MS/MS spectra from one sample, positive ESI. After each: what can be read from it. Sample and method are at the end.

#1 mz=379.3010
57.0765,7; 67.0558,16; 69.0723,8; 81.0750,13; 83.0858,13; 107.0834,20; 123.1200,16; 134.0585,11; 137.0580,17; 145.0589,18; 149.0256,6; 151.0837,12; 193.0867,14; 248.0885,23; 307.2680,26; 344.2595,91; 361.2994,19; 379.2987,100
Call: By mass alone: 83.0858 C6H11+. Formula: undetermined. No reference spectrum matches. Eluted at 1019 s.

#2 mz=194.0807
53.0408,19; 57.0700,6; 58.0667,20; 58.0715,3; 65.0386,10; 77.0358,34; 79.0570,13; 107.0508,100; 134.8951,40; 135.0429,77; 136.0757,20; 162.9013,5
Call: Best ion formula, uncertain: C10H12NO3+. This spectrum alone may not be enough to confirm it. Some main peaks are unassigned, so the spectrum may be mixed. Eluted at 1020 s.

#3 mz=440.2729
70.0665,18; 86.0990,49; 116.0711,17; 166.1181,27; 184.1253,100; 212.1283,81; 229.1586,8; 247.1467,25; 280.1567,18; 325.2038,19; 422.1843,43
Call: Best ion formula, uncertain: C22H38N3O6+. A better scan would help confirm this. Eluted at 1020 s.
Assigned peaks: m/z 116.0711 C5H10NO2+; m/z 166.1181 C5H16N3O3+; m/z 184.1253 C14H16+•; m/z 212.1283 C11H18NO3+; m/z 229.1586 C16H21O+; m/z 247.1467 C19H19+; m/z 325.2038 C21H27NO2+•

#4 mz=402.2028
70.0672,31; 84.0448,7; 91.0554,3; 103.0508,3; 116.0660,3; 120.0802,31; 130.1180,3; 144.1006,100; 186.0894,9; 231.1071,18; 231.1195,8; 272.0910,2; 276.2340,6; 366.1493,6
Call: Best ion formula, uncertain: C21H33KNO4+. This ion alone may not settle the call. Eluted at 1021 s.

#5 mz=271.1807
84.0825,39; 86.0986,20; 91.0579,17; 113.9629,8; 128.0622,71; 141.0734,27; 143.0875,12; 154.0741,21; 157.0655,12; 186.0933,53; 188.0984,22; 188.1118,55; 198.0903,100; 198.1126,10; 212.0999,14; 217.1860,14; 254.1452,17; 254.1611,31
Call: C17H23N2O+; most likely C17H22N2O as [M+H]+. No structure assigned. Some main peaks are unassigned, so the spectrum may be mixed. Eluted at 1023 s.

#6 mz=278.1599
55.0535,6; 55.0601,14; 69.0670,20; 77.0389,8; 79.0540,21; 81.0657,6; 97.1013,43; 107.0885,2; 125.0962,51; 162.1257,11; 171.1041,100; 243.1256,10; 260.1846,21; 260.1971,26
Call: By mass alone: 97.1013 C7H13+, 77.0389 C6H5+, 55.0535 C4H7+. Ranked ion formulas (unconfirmed): C12H24NO6+ 0.20. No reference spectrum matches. Eluted at 1024 s.

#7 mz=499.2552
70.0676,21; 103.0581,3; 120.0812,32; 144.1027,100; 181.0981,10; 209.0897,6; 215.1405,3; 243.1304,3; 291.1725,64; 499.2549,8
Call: C26H35N4O6+; most likely C26H34N4O6 as [M+H]+. No structure assigned. Eluted at 1026 s.
Assigned peaks: m/z 120.0812 C8H10N+; m/z 144.1027 C7H14NO2+; m/z 181.0981 C9H13N2O2+; m/z 499.2549 C26H35N4O6+ (precursor)
Structure candidates for C26H34N4O6 [M+H]+, most likely first: 0.13 CCOC(=O)C1CCCN1C(=O)C(Cc1ccccc1)NC(=O)C1CCCN1C(=O)C1CCC(=O)N1 (in silico); 0.87 not listed

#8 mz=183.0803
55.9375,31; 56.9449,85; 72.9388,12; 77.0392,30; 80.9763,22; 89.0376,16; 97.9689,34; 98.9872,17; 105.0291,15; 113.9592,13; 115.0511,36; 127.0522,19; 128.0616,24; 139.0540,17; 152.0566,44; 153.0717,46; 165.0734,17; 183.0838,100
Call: By mass alone: 77.0392 C6H5+. Formula: undetermined. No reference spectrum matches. Eluted at 1026 s.

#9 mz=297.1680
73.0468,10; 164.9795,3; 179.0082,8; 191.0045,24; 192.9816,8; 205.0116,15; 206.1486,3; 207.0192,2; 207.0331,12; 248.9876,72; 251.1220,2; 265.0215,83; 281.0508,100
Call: Likely siloxane background ion. Eluted at 1026 s.

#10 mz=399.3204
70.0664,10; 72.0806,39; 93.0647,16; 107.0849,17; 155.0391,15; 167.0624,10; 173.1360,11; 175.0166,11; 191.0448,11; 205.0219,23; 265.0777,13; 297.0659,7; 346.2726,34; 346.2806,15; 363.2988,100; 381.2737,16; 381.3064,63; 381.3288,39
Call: Losses from the precursor: 2 H2O to 363.2988. By mass alone: 72.0806 C4H10N+, 70.0664 C4H8N+. Formula: undetermined. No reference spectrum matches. Eluted at 1028 s.

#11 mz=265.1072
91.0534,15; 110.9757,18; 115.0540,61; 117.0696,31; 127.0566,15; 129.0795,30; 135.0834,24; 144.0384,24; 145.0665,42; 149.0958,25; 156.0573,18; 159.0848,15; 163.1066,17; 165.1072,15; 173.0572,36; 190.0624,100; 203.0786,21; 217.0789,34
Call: Best ion formula, uncertain: C14H17O5+. Some main peaks are unassigned, so the spectrum may be mixed. Eluted at 1031 s.

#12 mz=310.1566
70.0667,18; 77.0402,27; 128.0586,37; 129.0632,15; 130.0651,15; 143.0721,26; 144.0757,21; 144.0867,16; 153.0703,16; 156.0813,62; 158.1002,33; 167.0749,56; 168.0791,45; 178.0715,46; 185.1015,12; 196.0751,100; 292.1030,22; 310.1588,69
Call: By mass alone: 156.0813 C11H10N+, 144.0757 C5H10N3O2+, 130.0651 C9H8N+. Formula: undetermined. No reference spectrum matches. Eluted at 1032 s.

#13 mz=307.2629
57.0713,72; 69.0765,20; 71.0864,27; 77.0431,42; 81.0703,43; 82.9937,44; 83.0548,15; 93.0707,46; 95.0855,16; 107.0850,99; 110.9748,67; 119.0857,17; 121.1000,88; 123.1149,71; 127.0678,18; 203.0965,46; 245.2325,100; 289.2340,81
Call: Composition C20H35O2+; not identified further. Eluted at 1033 s.

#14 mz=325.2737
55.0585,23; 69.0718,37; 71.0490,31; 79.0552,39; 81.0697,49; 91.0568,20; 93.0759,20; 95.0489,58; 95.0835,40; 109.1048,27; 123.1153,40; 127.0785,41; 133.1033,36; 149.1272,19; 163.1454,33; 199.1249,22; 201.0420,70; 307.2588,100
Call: Best ion formula, uncertain: C20H37O3+. Some main peaks are unassigned, so the spectrum may be mixed. Eluted at 1033 s.

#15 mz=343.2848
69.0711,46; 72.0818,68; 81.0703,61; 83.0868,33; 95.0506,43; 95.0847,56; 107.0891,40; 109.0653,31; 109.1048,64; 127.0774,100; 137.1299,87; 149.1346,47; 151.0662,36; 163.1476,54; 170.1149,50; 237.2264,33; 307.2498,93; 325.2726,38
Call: Best ion formula, uncertain: C20H39O4+. Some main peaks are unassigned, so the spectrum may be mixed. Eluted at 1033 s.

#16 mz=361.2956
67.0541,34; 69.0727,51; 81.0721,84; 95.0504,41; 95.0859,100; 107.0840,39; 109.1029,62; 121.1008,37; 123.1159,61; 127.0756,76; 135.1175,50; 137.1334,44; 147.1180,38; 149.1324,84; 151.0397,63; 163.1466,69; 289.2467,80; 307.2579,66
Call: C20H41O5+; most likely C20H40O5 as [M+H]+. No structure assigned. Eluted at 1033 s.

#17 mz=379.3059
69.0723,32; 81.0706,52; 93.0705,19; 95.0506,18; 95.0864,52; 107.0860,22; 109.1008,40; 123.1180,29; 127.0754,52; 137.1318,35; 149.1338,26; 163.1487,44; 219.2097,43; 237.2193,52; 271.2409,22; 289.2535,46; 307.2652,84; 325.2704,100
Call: Best ion formula, uncertain: C20H43O6+. This ion alone may not settle the call. Eluted at 1033 s.
Assigned peaks: m/z 81.0706 C6H9+; m/z 93.0705 C7H9+; m/z 95.0864 C7H11+; m/z 107.0860 C8H11+; m/z 109.1008 C8H13+; m/z 123.1180 C9H15+; m/z 127.0754 C7H11O2+; m/z 137.1318 C10H17+; m/z 163.1487 C12H19+; m/z 289.2535 C20H33O+ loss of H10O5; m/z 307.2652 C20H35O2+ loss of H8O4

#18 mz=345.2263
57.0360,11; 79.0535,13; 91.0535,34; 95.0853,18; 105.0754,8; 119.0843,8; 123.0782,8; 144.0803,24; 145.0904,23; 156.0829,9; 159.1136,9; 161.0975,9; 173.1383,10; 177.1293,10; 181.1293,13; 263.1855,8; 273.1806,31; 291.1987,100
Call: C18H33O6+; most likely C18H32O6 as [M+H]+. No structure assigned. Eluted at 1034 s.

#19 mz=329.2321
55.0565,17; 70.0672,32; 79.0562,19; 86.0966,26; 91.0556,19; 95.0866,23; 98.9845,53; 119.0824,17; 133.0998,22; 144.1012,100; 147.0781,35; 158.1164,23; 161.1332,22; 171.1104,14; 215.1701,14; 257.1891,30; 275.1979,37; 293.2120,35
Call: Losses from the precursor: 2 H2O to 293.2120. By mass alone: 161.1332 C12H17+, 95.0866 C7H11+, 86.0966 C5H12N+. Possible markers: 86.0966 (leucine or isoleucine immonium). Formula: undetermined. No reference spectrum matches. Eluted at 1036 s.

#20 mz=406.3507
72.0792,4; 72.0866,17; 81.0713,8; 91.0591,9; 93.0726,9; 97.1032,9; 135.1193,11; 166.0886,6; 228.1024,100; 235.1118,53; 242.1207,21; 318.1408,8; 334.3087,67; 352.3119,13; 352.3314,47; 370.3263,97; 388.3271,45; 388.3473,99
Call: Best ion formula, uncertain: C22H48NO5+. A better scan would help confirm this. Eluted at 1037 s.

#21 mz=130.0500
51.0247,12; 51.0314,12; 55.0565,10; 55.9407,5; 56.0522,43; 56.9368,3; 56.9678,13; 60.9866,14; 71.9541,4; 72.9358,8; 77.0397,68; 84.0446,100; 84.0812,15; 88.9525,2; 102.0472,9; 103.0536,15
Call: Composition C5H8NO3+; not identified further. Eluted at 1038 s.

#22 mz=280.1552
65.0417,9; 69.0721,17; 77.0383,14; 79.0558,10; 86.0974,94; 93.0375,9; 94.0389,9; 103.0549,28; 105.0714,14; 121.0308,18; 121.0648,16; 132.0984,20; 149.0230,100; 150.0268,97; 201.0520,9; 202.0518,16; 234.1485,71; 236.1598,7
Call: Best ion formula, uncertain: C15H22NO4+. Class: Carboxylic acids and derivatives. Eluted at 1038 s.
Assigned peaks: m/z 77.0383 C6H5+; m/z 86.0974 C5H12N+; m/z 103.0549 C8H7+; m/z 121.0648 C8H9O+; m/z 149.0230 C8H5O3+; m/z 234.1485 C14H20NO2+ loss of CH2O2

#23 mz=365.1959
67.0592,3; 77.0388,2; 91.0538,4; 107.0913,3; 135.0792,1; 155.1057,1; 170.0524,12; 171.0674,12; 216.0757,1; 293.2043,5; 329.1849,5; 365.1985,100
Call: By mass alone: 91.0538 C7H7+, 77.0388 C6H5+. Possible markers: 91.0538 (benzyl or tropylium). Formula: undetermined. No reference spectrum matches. Eluted at 1038 s.

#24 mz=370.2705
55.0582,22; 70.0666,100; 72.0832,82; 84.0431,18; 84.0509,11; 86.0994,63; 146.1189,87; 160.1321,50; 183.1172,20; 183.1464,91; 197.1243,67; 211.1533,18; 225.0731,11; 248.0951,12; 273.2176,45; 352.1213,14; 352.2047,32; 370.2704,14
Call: Best ion formula, uncertain: C19H36N3O4+. A better scan would help confirm this. Eluted at 1038 s.

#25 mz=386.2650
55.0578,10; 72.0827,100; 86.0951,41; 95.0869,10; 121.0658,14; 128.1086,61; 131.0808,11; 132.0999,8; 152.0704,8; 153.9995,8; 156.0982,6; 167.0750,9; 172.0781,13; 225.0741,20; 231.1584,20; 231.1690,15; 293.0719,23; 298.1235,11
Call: By mass alone: 131.0808 C5H11N2O2+, 121.0658 C8H9O+. Formula: undetermined. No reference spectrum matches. Eluted at 1039 s.

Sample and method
Source given for the study: vinegar
Acquired on: Agilent 5977B,  TripleTOF5600
Material: commercial vinegar
Title: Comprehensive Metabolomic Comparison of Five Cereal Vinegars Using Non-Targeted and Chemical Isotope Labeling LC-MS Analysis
